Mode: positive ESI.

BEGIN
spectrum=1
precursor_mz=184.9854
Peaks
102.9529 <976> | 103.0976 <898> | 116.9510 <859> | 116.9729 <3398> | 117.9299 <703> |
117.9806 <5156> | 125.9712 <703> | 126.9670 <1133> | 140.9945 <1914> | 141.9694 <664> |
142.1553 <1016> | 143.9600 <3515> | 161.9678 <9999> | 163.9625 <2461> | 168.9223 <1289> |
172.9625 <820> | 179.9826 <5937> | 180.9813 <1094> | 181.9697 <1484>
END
Reads as inorganic or metal-containing ion. It comes off at 13.9 min.

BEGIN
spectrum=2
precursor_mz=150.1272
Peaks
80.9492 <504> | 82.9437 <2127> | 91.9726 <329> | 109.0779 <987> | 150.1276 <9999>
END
Best ion formula, uncertain: C10H16N+. A better scan would help confirm this. It comes off at 13.9 min.

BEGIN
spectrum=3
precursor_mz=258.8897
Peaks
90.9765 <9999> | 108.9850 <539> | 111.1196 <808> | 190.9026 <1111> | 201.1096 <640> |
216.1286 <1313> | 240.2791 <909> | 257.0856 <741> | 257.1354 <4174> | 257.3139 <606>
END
Likely salt cluster ion: CH5O4Cl2Na3K+. It comes off at 14.0 min.

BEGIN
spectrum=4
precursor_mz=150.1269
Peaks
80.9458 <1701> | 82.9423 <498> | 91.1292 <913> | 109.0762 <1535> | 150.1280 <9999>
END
Best ion formula, uncertain: C10H16N+. A better scan would help confirm this. It comes off at 14.0 min.

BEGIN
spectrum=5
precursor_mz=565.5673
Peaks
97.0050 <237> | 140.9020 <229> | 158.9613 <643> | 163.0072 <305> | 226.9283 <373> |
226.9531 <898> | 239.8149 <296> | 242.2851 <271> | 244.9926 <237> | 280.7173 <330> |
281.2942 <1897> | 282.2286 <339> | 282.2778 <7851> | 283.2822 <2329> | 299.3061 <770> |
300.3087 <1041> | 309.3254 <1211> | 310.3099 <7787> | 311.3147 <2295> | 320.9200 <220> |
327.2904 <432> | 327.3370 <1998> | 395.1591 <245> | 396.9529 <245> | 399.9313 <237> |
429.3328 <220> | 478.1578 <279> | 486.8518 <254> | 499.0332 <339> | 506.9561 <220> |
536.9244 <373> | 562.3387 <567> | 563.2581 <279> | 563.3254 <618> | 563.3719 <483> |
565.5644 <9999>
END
[M+H]+ of C36H72N2O2; probably N-[2-(hexadecanoylamino)ethyl]octadecanamide, CCCCCCCCCCCCCCCCCC(=O)NCCNC(=O)CCCCCCCCCCCCCCC or a near isomer. A better scan would help confirm this. It comes off at 14.0 min.
Candidates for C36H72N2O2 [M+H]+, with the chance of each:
- N-[2-(hexadecanoylamino)ethyl]octadecanamide, CCCCCCCCCCCCCCCCCC(=O)NCCNC(=O)CCCCCCCCCCCCCCC: 74%
- something else: 26%
Annotated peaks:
- 281.2942 C18H37N2+
- 282.2778 C18H36NO+
- 299.3061 C18H39N2O+
- 309.3254 C20H41N2+
- 310.3099 C20H40NO+
- 327.3370 C20H43N2O+
- 565.5644 precursor

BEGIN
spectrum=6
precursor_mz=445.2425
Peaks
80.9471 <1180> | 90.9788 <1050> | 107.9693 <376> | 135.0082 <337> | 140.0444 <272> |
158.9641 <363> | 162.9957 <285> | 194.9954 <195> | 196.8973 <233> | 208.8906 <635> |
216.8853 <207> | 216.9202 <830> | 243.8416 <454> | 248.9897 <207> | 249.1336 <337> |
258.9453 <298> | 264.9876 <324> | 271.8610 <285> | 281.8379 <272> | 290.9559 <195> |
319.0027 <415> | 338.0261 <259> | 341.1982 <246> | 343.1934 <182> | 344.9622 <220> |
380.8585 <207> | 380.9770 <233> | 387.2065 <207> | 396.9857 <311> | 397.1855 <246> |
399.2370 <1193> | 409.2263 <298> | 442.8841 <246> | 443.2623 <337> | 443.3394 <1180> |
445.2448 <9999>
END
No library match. No formula scored well. Neutral losses: CH2O2 to 399.2370. It comes off at 14.1 min.

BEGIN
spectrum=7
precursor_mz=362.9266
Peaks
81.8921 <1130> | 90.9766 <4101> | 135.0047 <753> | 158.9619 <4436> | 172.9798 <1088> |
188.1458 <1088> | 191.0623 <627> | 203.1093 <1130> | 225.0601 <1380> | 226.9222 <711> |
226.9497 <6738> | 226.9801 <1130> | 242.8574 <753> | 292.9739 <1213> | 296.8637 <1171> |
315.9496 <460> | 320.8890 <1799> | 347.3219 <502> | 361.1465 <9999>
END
Reads as inorganic or metal-containing ion. A better scan would help confirm this. It comes off at 14.2 min.

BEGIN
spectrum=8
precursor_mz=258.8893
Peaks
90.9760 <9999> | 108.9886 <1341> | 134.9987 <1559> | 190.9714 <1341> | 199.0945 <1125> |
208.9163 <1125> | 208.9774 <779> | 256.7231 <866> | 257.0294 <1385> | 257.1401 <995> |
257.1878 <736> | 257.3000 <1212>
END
Likely salt cluster ion: CH5O4Cl2Na3K+. It comes off at 14.3 min.

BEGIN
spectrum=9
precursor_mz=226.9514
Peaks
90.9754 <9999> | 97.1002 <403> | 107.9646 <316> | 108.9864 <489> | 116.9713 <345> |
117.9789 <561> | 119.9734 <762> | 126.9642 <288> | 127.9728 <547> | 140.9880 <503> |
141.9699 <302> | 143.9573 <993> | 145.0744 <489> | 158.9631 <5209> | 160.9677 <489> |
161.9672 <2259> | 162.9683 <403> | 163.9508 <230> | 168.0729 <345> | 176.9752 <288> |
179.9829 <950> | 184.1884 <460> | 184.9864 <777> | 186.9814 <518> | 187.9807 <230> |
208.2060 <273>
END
Reads as inorganic or metal-containing ion. It comes off at 14.3 min.

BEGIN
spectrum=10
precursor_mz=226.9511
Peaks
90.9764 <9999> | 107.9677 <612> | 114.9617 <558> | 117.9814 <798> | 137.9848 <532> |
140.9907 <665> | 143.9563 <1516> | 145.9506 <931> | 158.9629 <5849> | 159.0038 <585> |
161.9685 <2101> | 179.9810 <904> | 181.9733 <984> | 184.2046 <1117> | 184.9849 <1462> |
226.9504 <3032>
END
Reads as inorganic or metal-containing ion. It comes off at 14.3 min.

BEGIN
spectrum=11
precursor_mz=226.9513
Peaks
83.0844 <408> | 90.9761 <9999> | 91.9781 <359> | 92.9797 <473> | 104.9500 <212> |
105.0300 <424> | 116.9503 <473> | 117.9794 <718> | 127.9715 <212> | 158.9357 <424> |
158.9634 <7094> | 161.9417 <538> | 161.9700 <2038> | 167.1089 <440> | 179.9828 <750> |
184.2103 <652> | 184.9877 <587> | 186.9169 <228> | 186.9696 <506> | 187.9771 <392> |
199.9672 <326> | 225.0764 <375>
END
Reads as inorganic or metal-containing ion. It comes off at 14.3 min.

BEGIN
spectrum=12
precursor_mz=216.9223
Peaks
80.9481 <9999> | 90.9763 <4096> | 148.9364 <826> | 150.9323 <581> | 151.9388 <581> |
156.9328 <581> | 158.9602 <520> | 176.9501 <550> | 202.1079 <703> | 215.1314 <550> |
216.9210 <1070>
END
Likely salt cluster ion: C2H2O4ClNa4+. It comes off at 14.3 min.

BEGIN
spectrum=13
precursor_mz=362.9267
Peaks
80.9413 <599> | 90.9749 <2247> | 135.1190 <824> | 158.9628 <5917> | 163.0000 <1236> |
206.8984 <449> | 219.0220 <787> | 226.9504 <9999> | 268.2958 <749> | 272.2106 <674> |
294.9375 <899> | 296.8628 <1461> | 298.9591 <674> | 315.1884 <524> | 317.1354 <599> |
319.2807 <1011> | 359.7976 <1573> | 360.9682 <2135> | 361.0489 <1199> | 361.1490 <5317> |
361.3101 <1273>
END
Reads as inorganic or metal-containing ion. A better scan would help confirm this. It comes off at 14.3 min.

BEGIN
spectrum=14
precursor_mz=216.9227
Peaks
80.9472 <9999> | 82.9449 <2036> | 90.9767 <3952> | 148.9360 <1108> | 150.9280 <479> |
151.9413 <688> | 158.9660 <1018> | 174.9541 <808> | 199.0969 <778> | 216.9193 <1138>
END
Likely salt cluster ion: C2H2O4ClNa4+. It comes off at 14.3 min.

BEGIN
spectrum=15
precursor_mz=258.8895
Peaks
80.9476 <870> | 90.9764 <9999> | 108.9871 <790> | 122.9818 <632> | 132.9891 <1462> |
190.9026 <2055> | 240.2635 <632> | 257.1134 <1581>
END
Reads as inorganic or metal-containing ion. It comes off at 14.4 min.

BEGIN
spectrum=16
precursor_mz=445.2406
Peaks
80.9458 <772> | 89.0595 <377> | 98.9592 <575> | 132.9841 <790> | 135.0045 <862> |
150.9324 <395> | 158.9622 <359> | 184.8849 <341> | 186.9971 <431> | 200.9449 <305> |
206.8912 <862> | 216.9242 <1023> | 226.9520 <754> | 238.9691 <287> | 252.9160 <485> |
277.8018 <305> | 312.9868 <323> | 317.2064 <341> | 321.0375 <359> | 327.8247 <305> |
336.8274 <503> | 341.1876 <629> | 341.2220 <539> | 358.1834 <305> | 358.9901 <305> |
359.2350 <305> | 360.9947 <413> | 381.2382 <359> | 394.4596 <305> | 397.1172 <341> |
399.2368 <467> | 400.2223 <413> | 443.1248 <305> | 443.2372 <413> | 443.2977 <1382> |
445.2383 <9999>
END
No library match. No formula scored well. Neutral losses: CH2O2 to 399.2368. It comes off at 14.4 min.

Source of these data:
Organism: Mus musculus
Acquired on: Bruker impact HD (Q-TOF)
Preparation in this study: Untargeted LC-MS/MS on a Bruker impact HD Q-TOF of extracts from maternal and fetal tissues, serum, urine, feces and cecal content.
Time: embryonic day 17.5
Dataset: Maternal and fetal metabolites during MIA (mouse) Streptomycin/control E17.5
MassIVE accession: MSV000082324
